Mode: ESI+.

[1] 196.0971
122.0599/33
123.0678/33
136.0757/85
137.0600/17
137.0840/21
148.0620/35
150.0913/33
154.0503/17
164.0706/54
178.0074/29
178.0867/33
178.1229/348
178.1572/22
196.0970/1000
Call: Composition C10H14NO3+; not identified further. Observed at 3.6 min.

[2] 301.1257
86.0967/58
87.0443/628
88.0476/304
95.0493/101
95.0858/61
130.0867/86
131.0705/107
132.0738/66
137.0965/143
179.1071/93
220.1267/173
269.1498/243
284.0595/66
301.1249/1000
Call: Tentative composition C12H22NaO7+. This ion alone may not settle the call. Observed at 3.6 min.
Peaks: 87.0443 = C4H7O2+ | 95.0493 = C6H7O+ | 95.0858 = C7H11+ | 131.0705 = C6H11O3+ | 137.0965 = C9H13O+ | 179.1071 = C11H15O2+ | 301.1249 = C12H22NaO7+ (precursor)

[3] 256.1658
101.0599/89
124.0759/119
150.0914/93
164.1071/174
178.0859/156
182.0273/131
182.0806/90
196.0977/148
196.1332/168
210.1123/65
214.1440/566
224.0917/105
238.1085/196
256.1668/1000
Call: Tentative composition C12H22N3O3+. Observed at 3.9 min.
Peaks: 101.0599 = C5H9O2+ | 124.0759 = C7H10NO+ | 150.0914 = C9H12NO+ | 164.1071 = C10H14NO+ (loss of C2H8N2O2) | 178.0859 = C10H12NO2+ (loss of C2H10N2O) | 182.0806 = C9H12NO3+ (loss of C3H10N2) | 196.0977 = C10H14NO3+ (loss of C2H8N2) | 196.1332 = C11H18NO2+ (loss of CH4N2O) | 210.1123 = C11H16NO3+ (loss of CH6N2) | 214.1440 = C11H20NO3+ (loss of CH2N2) | 256.1668 = C12H22N3O3+ (precursor)

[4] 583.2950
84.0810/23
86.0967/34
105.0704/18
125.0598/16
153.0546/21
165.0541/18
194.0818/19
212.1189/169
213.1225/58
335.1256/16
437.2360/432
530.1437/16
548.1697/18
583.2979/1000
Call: Tentative composition C24H48NaO14+. This ion alone may not settle the call. Observed at 4.0 min.
Peaks: 105.0704 = C8H9+ | 153.0546 = C8H9O3+ | 165.0541 = C9H9O3+ | 212.1189 = C15H16O+• | 437.2360 = C18H38NaO10+ | 583.2979 = C24H48NaO14+ (precursor)

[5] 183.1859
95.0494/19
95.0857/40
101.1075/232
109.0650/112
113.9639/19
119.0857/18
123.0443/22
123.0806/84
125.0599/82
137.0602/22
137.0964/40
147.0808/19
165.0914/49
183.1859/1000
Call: Likely formula C11H22N2 ([M+H]+, ion C11H23N2+). Observed at 4.5 min.

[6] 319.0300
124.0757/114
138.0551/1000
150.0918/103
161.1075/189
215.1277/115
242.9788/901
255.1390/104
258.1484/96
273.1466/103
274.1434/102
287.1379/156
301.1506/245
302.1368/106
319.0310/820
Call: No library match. Formula candidates: C15H12ClN2O2S+ 0.33. Observed at 4.8 min.

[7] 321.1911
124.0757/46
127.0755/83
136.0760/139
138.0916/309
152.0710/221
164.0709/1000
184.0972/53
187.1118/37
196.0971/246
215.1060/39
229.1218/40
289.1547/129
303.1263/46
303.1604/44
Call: Composition C15H29O7+; not identified further. A better scan would help confirm this. Some main peaks are unassigned, so the spectrum may be mixed. Observed at 5.5 min.

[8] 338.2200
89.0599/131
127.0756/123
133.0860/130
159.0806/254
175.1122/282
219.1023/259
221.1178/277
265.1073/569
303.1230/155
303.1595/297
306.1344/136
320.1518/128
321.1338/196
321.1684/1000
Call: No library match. No confident formula. By mass alone: 133.0860 C6H13O3+, 127.0756 C7H11O2+, 89.0599 C4H9O2+. Observed at 5.6 min.

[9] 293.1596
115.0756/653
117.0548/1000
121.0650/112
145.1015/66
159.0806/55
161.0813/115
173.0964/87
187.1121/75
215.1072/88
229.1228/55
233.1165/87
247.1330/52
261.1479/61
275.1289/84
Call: Tentative composition C13H25O7+. This ion alone may not settle the call. Observed at 6.4 min.
Peaks: 115.0756 = C6H11O2+ | 117.0548 = C5H9O3+ | 121.0650 = C8H9O+ | 145.1015 = C11H13+ | 159.0806 = C11H11O+ | 161.0813 = C7H13O4+ | 173.0964 = C12H13O+

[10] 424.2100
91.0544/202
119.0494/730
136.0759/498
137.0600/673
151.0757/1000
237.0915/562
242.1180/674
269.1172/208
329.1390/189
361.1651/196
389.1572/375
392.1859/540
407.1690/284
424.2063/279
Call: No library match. Formula candidates: C23H31NNaO5+ 0.10. By mass alone: 151.0757 C9H11O2+, 137.0600 C8H9O2+, 136.0759 C8H10NO+, 91.0544 C7H7+. Observed at 6.5 min.

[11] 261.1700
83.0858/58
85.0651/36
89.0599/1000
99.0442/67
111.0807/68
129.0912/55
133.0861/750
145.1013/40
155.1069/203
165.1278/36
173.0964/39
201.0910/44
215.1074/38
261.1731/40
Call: Likely formula C13H24O5 ([M+H]+, ion C13H25O5+). Observed at 6.5 min.
Peaks: 83.0858 = C6H11+ | 89.0599 = C4H9O2+ | 99.0442 = C5H7O2+ | 111.0807 = C7H11O+ | 129.0912 = C7H13O2+ | 133.0861 = C6H13O3+ | 155.1069 = C9H15O2+ | 261.1731 = C13H25O5+ (precursor)

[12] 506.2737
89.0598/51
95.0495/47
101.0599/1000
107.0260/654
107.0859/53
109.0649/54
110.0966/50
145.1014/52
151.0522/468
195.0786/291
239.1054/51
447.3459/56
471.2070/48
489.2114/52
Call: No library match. No confident formula. By mass alone: 145.1014 C11H13+, 109.0649 C7H9O+, 107.0859 C8H11+, 101.0599 C5H9O2+, 89.0598 C4H9O2+. Observed at 7.1 min.

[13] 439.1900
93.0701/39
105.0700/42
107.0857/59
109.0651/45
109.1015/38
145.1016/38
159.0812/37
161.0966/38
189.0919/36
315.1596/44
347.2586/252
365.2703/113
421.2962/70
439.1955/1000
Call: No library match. No confident formula. By mass alone: 145.1016 C11H13+, 109.1015 C8H13+, 109.0651 C7H9O+, 107.0857 C8H11+, 105.0700 C8H9+, 93.0701 C7H9+. Observed at 7.8 min.

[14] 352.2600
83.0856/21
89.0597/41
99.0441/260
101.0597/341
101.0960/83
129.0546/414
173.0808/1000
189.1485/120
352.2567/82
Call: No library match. No confident formula. By mass alone: 129.0546 C6H9O3+, 101.0960 C6H13O+, 101.0597 C5H9O2+, 99.0441 C5H7O2+. Observed at 8.7 min.

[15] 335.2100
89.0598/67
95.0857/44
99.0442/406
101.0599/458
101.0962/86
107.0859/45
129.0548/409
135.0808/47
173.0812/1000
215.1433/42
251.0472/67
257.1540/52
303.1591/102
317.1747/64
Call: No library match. No confident formula. By mass alone: 129.0548 C6H9O3+, 101.0962 C6H13O+, 101.0599 C5H9O2+, 99.0442 C5H7O2+, 89.0598 C4H9O2+. Observed at 8.7 min.

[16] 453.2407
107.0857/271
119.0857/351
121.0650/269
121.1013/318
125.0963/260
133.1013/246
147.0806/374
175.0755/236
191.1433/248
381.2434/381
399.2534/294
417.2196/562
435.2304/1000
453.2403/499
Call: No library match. Formula candidates: C25H38ClO5+ 0.14. Precursor loses H2O to 435.2304, 2 H2O to 417.2196. By mass alone: 133.1013 C10H13+, 125.0963 C8H13O+, 121.1013 C9H13+, 121.0650 C8H9O+, 119.0857 C9H11+, 107.0857 C8H11+. Observed at 9.7 min.

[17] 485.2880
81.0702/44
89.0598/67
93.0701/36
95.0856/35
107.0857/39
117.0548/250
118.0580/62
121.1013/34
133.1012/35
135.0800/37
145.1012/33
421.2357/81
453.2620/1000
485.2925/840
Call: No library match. Formula candidates: C22H46O9P+ 0.57. The first would be C22H45O9P as [M+H]+. Under C22H46O9P+: peaks explained: 453.2620 C21H42O8P+, 421.2357 C20H38O7P+, 117.0548 C5H9O3+, 89.0598 C4H9O2+, 81.0702 C6H9+. Precursor loses CH4O to 453.2620. Observed at 10.2 min.

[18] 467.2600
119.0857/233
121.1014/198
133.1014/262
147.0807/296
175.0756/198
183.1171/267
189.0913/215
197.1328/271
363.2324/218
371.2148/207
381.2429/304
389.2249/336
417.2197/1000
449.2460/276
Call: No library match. No confident formula. By mass alone: 133.1014 C10H13+, 121.1014 C9H13+, 119.0857 C9H11+. Observed at 10.3 min.

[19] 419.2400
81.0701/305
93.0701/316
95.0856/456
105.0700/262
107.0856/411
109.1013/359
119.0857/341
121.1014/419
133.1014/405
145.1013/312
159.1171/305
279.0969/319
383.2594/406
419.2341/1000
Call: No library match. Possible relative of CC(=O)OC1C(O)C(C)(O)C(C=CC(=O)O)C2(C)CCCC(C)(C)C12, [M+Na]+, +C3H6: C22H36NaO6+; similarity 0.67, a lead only. Formula candidates: C20H39N2O3S2+ 0.13. By mass alone: 159.1171 C12H15+, 145.1013 C11H13+, 133.1014 C10H13+, 121.1014 C9H13+, 119.0857 C9H11+, 109.1013 C8H13+, 107.0856 C8H11+, 105.0700 C8H9+, 95.0856 C7H11+, 93.0701 C7H9+, 81.0701 C6H9+. Observed at 10.5 min.

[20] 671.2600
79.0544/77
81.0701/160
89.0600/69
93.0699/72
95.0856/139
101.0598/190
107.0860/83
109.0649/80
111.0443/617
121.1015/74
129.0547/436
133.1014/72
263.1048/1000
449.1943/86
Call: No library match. Formula candidates: C28H49O14P2+ 0.20; C33H45NaO11P+ 0.13. By mass alone: 133.1014 C10H13+, 129.0547 C6H9O3+, 121.1015 C9H13+, 111.0443 C6H7O2+, 109.0649 C7H9O+, 107.0860 C8H11+, 101.0598 C5H9O2+, 95.0856 C7H11+, 93.0699 C7H9+, 89.0600 C4H9O2+, 81.0701 C6H9+, 79.0544 C6H7+. Observed at 10.6 min.

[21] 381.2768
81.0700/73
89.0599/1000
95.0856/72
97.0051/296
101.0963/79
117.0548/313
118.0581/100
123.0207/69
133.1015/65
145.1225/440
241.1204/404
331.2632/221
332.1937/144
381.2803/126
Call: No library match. Formula candidates: C19H42O5P+ 0.12. By mass alone: 145.1225 C8H17O2+, 133.1015 C10H13+, 117.0548 C5H9O3+, 101.0963 C6H13O+, 95.0856 C7H11+, 89.0599 C4H9O2+, 81.0700 C6H9+. Observed at 10.8 min.

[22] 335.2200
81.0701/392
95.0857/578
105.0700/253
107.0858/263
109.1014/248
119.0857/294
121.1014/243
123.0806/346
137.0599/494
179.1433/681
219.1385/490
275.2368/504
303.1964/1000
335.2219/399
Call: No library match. No confident formula. By mass alone: 137.0599 C8H9O2+, 123.0806 C8H11O+, 121.1014 C9H13+, 119.0857 C9H11+, 109.1014 C8H13+, 107.0858 C8H11+, 105.0700 C8H9+, 95.0857 C7H11+, 81.0701 C6H9+. Observed at 10.8 min.

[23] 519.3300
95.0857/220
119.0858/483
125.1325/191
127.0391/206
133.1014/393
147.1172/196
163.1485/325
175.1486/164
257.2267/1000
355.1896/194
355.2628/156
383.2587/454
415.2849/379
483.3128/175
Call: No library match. Formula candidates: C28H48NaO7+ 0.21. By mass alone: 163.1485 C12H19+, 147.1172 C11H15+, 133.1014 C10H13+, 127.0391 C6H7O3+, 125.1325 C9H17+, 119.0858 C9H11+, 95.0857 C7H11+. Observed at 10.9 min.

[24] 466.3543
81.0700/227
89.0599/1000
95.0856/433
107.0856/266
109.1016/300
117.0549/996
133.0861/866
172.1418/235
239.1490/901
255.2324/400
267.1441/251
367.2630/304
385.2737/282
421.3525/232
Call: Composition C27H48NO5+; not identified further. A better scan would help confirm this. Observed at 11.1 min.
Peaks: 81.0700 = C6H9+ | 95.0856 = C7H11+ | 107.0856 = C8H11+ | 109.1016 = C8H13+ | 117.0549 = C5H9O3+ | 255.2324 = C16H31O2+ | 367.2630 = C25H35O2+ (loss of C2H13NO3) | 385.2737 = C25H37O3+ (loss of C2H11NO2)

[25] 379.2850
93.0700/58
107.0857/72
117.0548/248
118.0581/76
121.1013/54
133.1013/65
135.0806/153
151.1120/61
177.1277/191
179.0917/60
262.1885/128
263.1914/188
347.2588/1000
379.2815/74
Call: Likely formula C23H38O4 ([M+H]+, ion C23H39O4+). Observed at 11.2 min.
Peaks: 93.0700 = C7H9+ | 107.0857 = C8H11+ | 117.0548 = C5H9O3+ | 121.1013 = C9H13+ | 133.1013 = C10H13+ | 135.0806 = C9H11O+ | 151.1120 = C10H15O+ | 177.1277 = C12H17O+ | 347.2588 = C22H35O3+ (loss of CH4O) | 379.2815 = C23H39O4+ (precursor)

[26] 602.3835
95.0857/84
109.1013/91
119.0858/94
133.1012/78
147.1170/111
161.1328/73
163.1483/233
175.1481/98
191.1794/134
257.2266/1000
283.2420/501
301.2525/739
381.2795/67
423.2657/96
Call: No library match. Formula candidates: C31H57NO8P+ 0.19. By mass alone: 163.1483 C12H19+, 161.1328 C12H17+, 147.1170 C11H15+, 133.1012 C10H13+, 119.0858 C9H11+, 109.1013 C8H13+, 95.0857 C7H11+. Observed at 11.8 min.

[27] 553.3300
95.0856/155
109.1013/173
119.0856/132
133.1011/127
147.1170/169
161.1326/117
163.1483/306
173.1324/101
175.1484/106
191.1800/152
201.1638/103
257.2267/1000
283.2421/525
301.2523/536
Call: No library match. Formula candidates: C30H50O7P+ 0.53. The first would be C30H49O7P as [M+H]+. Under C30H50O7P+: fragment formulas: 301.2523 C21H33O+, 283.2421 C21H31+, 257.2267 C19H29+, 201.1638 C15H21+, 191.1800 C14H23+, 175.1484 C13H19+, 173.1324 C13H17+, 163.1483 C12H19+, 161.1326 C12H17+, 147.1170 C11H15+, 133.1011 C10H13+, 119.0856 C9H11+, 109.1013 C8H13+, 95.0856 C7H11+. Observed at 11.8 min.

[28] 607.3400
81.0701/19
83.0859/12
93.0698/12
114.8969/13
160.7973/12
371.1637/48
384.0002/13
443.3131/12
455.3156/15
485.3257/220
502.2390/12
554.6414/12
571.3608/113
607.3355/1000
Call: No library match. No confident formula. By mass alone: 93.0698 C7H9+, 83.0859 C6H11+, 81.0701 C6H9+. Observed at 11.9 min.

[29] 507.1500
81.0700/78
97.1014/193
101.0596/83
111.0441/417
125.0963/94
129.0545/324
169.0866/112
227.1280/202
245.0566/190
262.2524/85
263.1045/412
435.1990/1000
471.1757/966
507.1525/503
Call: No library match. No confident formula. By mass alone: 169.0866 C9H13O3+, 129.0545 C6H9O3+, 125.0963 C8H13O+, 111.0441 C6H7O2+, 101.0596 C5H9O2+, 97.1014 C7H13+, 81.0700 C6H9+. Observed at 13.1 min.

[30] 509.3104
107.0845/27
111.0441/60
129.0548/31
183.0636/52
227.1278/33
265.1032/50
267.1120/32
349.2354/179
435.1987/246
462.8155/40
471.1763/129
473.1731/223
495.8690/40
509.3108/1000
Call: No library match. No confident formula. By mass alone: 129.0548 C6H9O3+, 111.0441 C6H7O2+. Observed at 13.1 min.

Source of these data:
Source given for the study: environmental samples
MS platform: Q Exactive
Material: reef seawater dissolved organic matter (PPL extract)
Extract: solid-phase extraction (PPL)
Setting: coral reef, Moorea
Data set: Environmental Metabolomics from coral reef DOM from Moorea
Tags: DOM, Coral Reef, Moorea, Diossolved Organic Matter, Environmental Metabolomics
